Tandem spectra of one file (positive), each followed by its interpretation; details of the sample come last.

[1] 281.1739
strong (>30%): 71.049 [C4H7O+] 99.044 [C5H7O2+] 125.096 127.112 [C8H15O+] 135.080 189.112 [C9H17O4+ loss of C7H8] 227.131
medium (5-30%): 97.101 [C7H13+] 107.049 [C7H7O+] 107.087 [C8H11+] 181.049 [C9H9O4+] 245.141 263.168 265.143 [C15H21O4+ loss of CH4]
Which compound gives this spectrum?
Composition C16H25O4+; not identified further. This scan alone may not settle the call. tR 150 s.

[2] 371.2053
strong (>30%): 95.049 [C6H7O+] 99.044 [C5H7O2+] 107.085 [C8H11+] 109.065 [C7H9O+] 123.080 133.101 137.060 [C8H9O2+] 137.096 [C9H13O+] 191.143 [C13H19O+] 209.118 [C12H17O3+] 209.153 [C13H21O2+] 319.159
medium (5-30%): 135.082 337.163 [C18H25O6+ loss of CH6O]
Which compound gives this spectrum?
Tentative composition C19H31O7+. tR 153 s.

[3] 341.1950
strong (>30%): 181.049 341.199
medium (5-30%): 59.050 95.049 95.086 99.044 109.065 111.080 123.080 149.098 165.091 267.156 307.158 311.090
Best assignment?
Fragments with one fitting formula: 95.086 C7H11+, 59.050 C3H7O+. No confident formula. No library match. tR 159 s.

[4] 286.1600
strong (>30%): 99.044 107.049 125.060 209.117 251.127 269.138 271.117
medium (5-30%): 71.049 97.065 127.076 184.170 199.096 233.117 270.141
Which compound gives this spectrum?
No confident formula. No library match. tR 165 s.

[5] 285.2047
strong (>30%): 81.070 [C6H9+] 85.028 [C4H5O2+] 95.085 [C7H11+] 97.065 [C6H9O+] 99.044 [C5H7O2+] 107.085 [C8H11+] 111.080 [C7H11O+] 127.112 [C8H15O+] 163.112 181.122 [C11H17O2+] 191.106 231.138 249.152 249.188
What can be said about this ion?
Composition C16H29O4+; not identified further. tR 172 s.

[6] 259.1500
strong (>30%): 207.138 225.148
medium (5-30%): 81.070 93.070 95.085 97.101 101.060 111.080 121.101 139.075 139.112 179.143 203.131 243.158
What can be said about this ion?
Fragments with one fitting formula: 97.101 C7H13+, 95.085 C7H11+, 93.070 C7H9+, 81.070 C6H9+. No confident formula. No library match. tR 175 s.

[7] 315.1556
strong (>30%): 211.075 [C14H11O2+] 225.091 [C15H13O2+ loss of C4H10O2] 279.136 [C19H19O2+ loss of 2 H2O]
medium (5-30%): 81.070 [C6H9+] 107.049 [C7H7O+] 109.065 [C7H9O+] 125.096 131.049 [C9H7O+] 133.065 [C9H9O+] 143.107 [C8H15O2+] 212.079 237.091 [C16H13O2+ loss of C3H10O2] 241.086 [C15H13O3+ loss of C4H10O] 280.140
What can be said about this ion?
C19H23O4+; most likely C19H22O4 as [M+H]+. No structure assigned. tR 180 s.
Candidates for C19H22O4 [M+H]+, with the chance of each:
Oc1ccc2cc1Oc1ccc(cc1)CCC(O)CC(O)CC2 30%
Oc1ccc2cc1Oc1ccc(cc1)CCCCC(O)C(O)C2 (in silico) 5%
other 65%

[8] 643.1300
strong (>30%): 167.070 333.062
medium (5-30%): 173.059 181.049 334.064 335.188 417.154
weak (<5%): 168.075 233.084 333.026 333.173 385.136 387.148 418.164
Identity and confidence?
Tentatively Sulfadimethoxine, COc1cc(NS(=O)(=O)c2ccc(N)cc2)nc(OC)n1 (C12H14N4O4S, [2M+Na]+). Another ion of the same compound would help confirm this. tR 180 s.

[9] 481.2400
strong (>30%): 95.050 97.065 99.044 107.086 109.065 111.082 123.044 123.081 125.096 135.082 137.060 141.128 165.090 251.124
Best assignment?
Fragments with one fitting formula: 111.082 C7H11O+, 107.086 C8H11+, 95.050 C6H7O+. No confident formula. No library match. tR 184 s.

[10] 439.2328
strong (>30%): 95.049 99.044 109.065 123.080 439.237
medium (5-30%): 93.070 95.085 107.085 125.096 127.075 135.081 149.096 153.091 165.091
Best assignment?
Fragments with one fitting formula: 107.085 C8H11+, 95.085 C7H11+, 93.070 C7H9+. Tentative formulas, best first: C23H35O8+, score 0.40; C24H31N4O4+, score 0.10. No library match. tR 188 s.

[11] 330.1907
strong (>30%): 97.065 [C6H9O+] 97.101 [C7H13+] 107.049 [C7H7O+] 123.080 125.060 [C7H9O2+] 125.096 127.075 [C7H11O2+] 131.049 [C9H7O+] 141.091 [C8H13O2+] 169.086 [C9H13O3+] 189.112 [C9H17O4+] 295.158 295.194 313.163 [C16H25O6+ loss of NH3]
Annotation?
C16H28NO6+; most likely C16H27NO6 as [M+H]+. No structure assigned. tR 190 s.

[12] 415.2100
strong (>30%): 71.049 [C4H7O+] 95.049 [C6H7O+] 95.086 [C7H11+] 99.044 [C5H7O2+] 107.049 [C7H7O+] 107.085 [C8H11+] 109.065 [C7H9O+] 123.080 125.060 [C7H9O2+] 125.096 127.075 [C7H11O2+] 153.091 167.070 [C9H11O3+] 209.117 [C12H17O3+]
What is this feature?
Tentative composition C24H31O6+. Another ion of the same compound would help confirm this. tR 192 s.

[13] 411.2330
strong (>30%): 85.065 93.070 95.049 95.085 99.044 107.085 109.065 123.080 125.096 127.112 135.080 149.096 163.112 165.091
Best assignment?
Fragments with one fitting formula: 107.085 C8H11+, 95.085 C7H11+, 93.070 C7H9+. Tentative formulas, best first: C29H31O2+, score 0.16; C17H35N2O9+, score 0.14. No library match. tR 198 s.

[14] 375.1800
strong (>30%): 59.050 [C3H7O+] 71.049 [C4H7O+] 95.049 [C6H7O+] 99.044 [C5H7O2+] 107.086 [C8H11+] 109.065 [C7H9O+] 111.080 [C7H11O+] 125.096 153.091 375.177 [C21H27O6+ precursor]
medium (5-30%): 93.070 [C7H9+] 95.085 [C7H11+] 123.080 127.075 [C7H11O2+]
Identity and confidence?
Tentative composition C21H27O6+. tR 198 s.

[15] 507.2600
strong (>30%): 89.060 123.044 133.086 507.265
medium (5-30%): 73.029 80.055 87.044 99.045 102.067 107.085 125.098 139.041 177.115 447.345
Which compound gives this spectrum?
Fragments with one fitting formula: 107.085 C8H11+, 99.045 C5H7O2+, 89.060 C4H9O2+, 87.044 C4H7O2+, 73.029 C3H5O2+. No confident formula. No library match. tR 200 s.

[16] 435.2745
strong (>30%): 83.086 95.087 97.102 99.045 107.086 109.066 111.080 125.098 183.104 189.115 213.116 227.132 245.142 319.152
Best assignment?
Fragments with one fitting formula: 107.086 C8H11+, 99.045 C5H7O2+, 97.102 C7H13+, 95.087 C7H11+, 83.086 C6H11+. No confident formula. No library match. tR 216 s.

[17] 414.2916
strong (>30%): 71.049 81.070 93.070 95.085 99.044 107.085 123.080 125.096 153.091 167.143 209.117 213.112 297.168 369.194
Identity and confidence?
Fragments with one fitting formula: 107.085 C8H11+, 95.085 C7H11+, 93.070 C7H9+, 81.070 C6H9+. No confident formula. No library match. tR 224 s.

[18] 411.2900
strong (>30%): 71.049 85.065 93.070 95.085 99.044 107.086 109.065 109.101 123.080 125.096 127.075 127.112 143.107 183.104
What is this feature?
Fragments with one fitting formula: 109.101 C8H13+, 107.086 C8H11+, 95.085 C7H11+, 93.070 C7H9+. Tentative formulas, best first: C27H39O3+, score 0.49. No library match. tR 231 s.

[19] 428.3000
strong (>30%): 93.070 [C7H9+] 95.085 [C7H11+] 99.044 [C5H7O2+] 107.086 [C8H11+] 109.065 [C7H9O+] 109.102 [C8H13+] 123.081 125.096 127.075 [C7H11O2+] 127.112 [C8H15O+] 149.096 183.102 [C10H15O3+] 209.117 [C12H17O3+] 223.132 [C13H19O3+]
Annotation?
Tentative composition C23H42NO6+. tR 233 s.

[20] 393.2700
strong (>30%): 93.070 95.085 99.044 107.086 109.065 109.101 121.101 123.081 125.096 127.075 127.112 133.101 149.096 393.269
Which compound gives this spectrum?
Fragments with one fitting formula: 109.101 C8H13+, 107.086 C8H11+, 95.085 C7H11+, 93.070 C7H9+. No confident formula. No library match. tR 234 s.

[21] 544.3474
strong (>30%): 59.050 [C3H7O+] 83.049 [C5H7O+] 85.065 [C5H9O+] 95.049 [C6H7O+] 95.085 [C7H11+] 99.044 [C5H7O2+] 107.086 [C8H11+] 109.065 [C7H9O+] 109.101 [C8H13+] 123.080 125.096 127.076 [C7H11O2+] 143.107 [C8H15O2+] 149.096
Annotation?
C28H50NO9+; most likely C28H46O9 as [M+NH4]+. No structure assigned. tR 235 s.

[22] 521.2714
strong (>30%): 93.070 [C7H9+] 95.049 [C6H7O+] 95.086 [C7H11+] 97.065 [C6H9O+] 99.044 [C5H7O2+] 107.085 [C8H11+] 109.065 [C7H9O+] 109.101 [C8H13+] 111.081 [C7H11O+] 123.042 [C5H8NaO2+] 123.081 125.096 143.107 [C8H15O2+] 227.131
What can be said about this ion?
Tentative composition C26H42NaO9+. The call may need more than this one scan. tR 242 s.

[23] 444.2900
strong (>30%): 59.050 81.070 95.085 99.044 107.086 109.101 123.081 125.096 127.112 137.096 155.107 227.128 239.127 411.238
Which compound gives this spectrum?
Fragments with one fitting formula: 109.101 C8H13+, 107.086 C8H11+, 95.085 C7H11+, 81.070 C6H9+, 59.050 C3H7O+. No confident formula. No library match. tR 244 s.

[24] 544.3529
strong (>30%): 59.050 [C3H7O+] 85.065 [C5H9O+] 93.070 [C7H9+] 95.049 [C6H7O+] 95.086 [C7H11+] 99.044 [C5H7O2+] 107.086 [C8H11+] 109.065 [C7H9O+] 109.101 [C8H13+] 123.081 125.096 143.107 [C8H15O2+] 149.098 183.102 [C10H15O3+]
Identity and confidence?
C28H50NO9+; most likely C28H46O9 as [M+NH4]+. No structure assigned. tR 249 s.

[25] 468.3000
strong (>30%): 81.070 [C6H9+] 93.070 [C7H9+] 95.085 [C7H11+] 99.044 [C5H7O2+] 107.086 [C8H11+] 109.065 [C7H9O+] 123.080 125.096 133.101 149.096 165.093 183.102 [C10H15O3+] 223.133 [C13H19O3+] 293.174 [C17H25O4+]
What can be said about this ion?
Tentative composition C25H42NO7+. tR 252 s.

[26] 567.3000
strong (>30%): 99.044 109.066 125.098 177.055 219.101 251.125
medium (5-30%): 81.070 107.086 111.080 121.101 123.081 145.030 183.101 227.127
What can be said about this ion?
Fragments with one fitting formula: 109.066 C7H9O+, 107.086 C8H11+, 81.070 C6H9+. No confident formula. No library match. tR 260 s.

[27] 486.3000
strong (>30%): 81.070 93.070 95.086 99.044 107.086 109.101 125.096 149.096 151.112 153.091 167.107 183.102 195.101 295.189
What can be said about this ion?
Fragments with one fitting formula: 109.101 C8H13+, 107.086 C8H11+, 95.086 C7H11+, 93.070 C7H9+, 81.070 C6H9+. Tentative formulas, best first: C32H40NO3+, score 0.20. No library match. tR 269 s.

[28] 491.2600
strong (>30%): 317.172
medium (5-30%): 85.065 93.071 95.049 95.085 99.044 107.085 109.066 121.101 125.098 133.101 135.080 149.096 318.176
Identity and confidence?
Fragments with one fitting formula: 109.066 C7H9O+, 107.085 C8H11+, 95.085 C7H11+, 93.071 C7H9+. Tentative formulas, best first: C22H39N2O10+, score 0.08. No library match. tR 271 s.

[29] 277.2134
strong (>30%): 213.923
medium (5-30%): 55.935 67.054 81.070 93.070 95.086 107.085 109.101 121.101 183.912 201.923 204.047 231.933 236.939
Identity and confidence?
Composition C18H29O2+; not identified further. Some main peaks are unassigned, so the spectrum may be mixed. tR 279 s.

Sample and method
Organism: Homo sapiens
MS platform: Q Exactive
Preparation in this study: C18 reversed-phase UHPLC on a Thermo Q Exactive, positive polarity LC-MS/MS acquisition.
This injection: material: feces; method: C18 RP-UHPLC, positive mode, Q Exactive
Project: ONR HumanStudy
Keywords: Sleep
Repository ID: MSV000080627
